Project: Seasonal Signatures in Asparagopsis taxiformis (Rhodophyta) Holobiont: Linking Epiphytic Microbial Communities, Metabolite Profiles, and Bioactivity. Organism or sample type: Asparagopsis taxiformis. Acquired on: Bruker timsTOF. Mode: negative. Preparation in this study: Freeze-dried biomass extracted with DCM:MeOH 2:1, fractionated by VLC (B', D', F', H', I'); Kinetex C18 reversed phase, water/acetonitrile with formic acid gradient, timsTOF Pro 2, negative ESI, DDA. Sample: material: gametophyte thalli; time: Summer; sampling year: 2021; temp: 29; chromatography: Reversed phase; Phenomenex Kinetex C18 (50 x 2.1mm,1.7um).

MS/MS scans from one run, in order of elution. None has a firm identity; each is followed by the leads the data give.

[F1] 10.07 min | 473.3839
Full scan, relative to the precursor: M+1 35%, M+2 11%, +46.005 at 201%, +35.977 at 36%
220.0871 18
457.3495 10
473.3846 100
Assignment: Ion formula probably C27H53O6-. This ion alone may not settle the call.

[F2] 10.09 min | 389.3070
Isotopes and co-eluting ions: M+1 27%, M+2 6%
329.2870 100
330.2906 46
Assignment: Ion formula probably C25H41O3-. A better scan would help confirm this.

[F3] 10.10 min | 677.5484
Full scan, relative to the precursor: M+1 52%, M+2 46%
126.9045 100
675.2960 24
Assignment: Likely inorganic or metal-containing ion. A better scan would help confirm this.

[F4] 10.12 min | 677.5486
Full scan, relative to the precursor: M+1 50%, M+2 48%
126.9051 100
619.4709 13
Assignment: Likely inorganic or metal-containing ion. A better scan would help confirm this.

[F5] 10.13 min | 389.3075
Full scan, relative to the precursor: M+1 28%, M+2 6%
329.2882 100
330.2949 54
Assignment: Ion formula C25H41O3-; adduct and structure open. A better scan would help confirm this.

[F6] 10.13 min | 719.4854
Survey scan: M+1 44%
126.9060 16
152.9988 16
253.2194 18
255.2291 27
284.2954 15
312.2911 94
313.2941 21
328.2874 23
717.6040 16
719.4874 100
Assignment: Ion formula C38H72O10P-; adduct and structure open. A better scan would help confirm this. Some main peaks are unassigned, so the spectrum may be mixed.

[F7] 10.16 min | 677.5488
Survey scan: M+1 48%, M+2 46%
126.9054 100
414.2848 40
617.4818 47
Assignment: Likely inorganic or metal-containing ion. A better scan would help confirm this.

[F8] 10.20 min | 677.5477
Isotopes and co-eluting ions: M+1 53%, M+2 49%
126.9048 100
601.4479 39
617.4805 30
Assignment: Likely inorganic or metal-containing ion. A better scan would help confirm this.

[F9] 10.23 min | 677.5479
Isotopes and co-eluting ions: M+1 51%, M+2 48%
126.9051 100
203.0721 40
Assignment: Likely inorganic or metal-containing ion. A better scan would help confirm this.

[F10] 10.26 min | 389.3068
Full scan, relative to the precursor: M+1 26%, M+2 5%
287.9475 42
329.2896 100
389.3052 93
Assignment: Ion formula C25H41O3-; adduct and structure open. A better scan would help confirm this. Some main peaks are unassigned, so the spectrum may be mixed.

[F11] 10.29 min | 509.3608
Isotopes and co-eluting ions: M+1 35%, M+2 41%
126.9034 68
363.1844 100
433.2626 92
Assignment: Ion formula probably C27H54ClO6-. This ion alone may not settle the call. Some main peaks are unassigned, so the spectrum may be mixed.

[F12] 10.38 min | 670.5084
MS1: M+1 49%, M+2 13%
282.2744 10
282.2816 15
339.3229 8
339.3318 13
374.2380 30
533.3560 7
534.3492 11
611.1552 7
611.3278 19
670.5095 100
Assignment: Ion formula probably C38H72NO6S-. A better scan would help confirm this.

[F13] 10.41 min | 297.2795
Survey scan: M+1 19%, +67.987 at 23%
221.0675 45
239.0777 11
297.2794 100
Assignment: Ion C19H37O2-, likely [M-H]- of C19H38O2; structure open.

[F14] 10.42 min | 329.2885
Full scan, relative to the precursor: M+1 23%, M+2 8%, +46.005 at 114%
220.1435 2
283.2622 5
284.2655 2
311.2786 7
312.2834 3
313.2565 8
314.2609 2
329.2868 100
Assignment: Ion formula probably C20H41OS-. A better scan would help confirm this.
Assigned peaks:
311.2786 C20H39S- (loss of H2O)
313.2565 C19H37OS- (loss of CH4)
329.2868 C20H41OS- (precursor)

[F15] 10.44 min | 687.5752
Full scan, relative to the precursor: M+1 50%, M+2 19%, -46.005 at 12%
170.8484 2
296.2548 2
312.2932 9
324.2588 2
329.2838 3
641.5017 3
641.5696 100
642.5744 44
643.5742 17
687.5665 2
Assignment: Likely inorganic or metal-containing ion.

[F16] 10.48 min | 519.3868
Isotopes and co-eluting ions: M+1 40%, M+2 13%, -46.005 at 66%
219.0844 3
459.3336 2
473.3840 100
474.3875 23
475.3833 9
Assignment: Tentative formulas, best first: C32H55O3S-, score 0.09.

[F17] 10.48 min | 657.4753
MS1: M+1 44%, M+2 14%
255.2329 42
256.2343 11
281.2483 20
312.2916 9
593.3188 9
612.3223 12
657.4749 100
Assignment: Ion formula probably C40H65O7-. A better scan would help confirm this.
Assigned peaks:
255.2329 C16H31O2-
281.2483 C18H33O2-
657.4749 C40H65O7- (precursor)

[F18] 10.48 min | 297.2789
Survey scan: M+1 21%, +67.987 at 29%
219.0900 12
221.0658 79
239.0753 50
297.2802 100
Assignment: Ion formula probably C19H37O2-. Some main peaks are unassigned, so the spectrum may be mixed.

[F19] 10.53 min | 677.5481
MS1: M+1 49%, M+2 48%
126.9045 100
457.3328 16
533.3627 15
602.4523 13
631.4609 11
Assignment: Likely inorganic or metal-containing ion. A better scan would help confirm this.

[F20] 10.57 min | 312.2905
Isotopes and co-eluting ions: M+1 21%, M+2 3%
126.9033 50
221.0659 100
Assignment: Ion formula C19H38NO2-; adduct and structure open. A better scan would help confirm this. Some main peaks are unassigned, so the spectrum may be mixed.

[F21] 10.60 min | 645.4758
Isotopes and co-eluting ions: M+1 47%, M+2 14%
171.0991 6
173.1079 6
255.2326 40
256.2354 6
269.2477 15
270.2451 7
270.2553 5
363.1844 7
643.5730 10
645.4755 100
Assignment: Ion formula probably C36H69O7S-. A better scan would help confirm this.
Assigned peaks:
255.2326 C16H31O2-
269.2477 C17H33O2-
363.1844 C17H31O6S-
645.4755 C36H69O7S- (precursor)

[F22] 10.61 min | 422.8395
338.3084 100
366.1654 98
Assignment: Likely multiply charged ion. This ion alone may not settle the call. The spectrum may be mixed.

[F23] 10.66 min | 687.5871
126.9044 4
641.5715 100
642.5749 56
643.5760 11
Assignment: Likely inorganic or metal-containing ion. A better scan would help confirm this.

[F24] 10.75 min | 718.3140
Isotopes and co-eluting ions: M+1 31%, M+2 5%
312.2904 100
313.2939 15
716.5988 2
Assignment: Unassigned.

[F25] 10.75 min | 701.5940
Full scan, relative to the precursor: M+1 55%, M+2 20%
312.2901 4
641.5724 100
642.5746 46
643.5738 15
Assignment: Ion formula probably C41H81O8-. This ion alone may not settle the call.
Assigned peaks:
641.5724 C39H77O6- (loss of C2H4O2)

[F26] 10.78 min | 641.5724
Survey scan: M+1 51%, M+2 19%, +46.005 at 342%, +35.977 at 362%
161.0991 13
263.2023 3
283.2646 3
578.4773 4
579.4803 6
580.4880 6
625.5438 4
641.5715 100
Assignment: Ion formula probably C39H77O6-. A better scan would help confirm this.

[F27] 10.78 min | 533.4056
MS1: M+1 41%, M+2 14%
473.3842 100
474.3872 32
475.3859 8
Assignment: Ion formula probably C29H57O8-. This ion alone may not settle the call.
Assigned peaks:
473.3842 C27H53O6- (loss of C2H4O2)

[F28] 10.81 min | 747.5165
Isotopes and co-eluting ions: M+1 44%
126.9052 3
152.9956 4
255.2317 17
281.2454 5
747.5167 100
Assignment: Ion formula C40H76O10P-; adduct and structure open. A better scan would help confirm this.

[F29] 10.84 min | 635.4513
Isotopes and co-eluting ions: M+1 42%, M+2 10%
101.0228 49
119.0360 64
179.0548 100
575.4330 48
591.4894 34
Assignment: Ion formula C37H63O8-; adduct and structure open. A better scan would help confirm this.

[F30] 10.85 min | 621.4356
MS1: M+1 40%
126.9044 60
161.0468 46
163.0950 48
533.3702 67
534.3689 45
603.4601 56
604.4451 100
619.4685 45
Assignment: Ion formula probably C36H61O8-. A better scan would help confirm this. Some main peaks are unassigned, so the spectrum may be mixed.
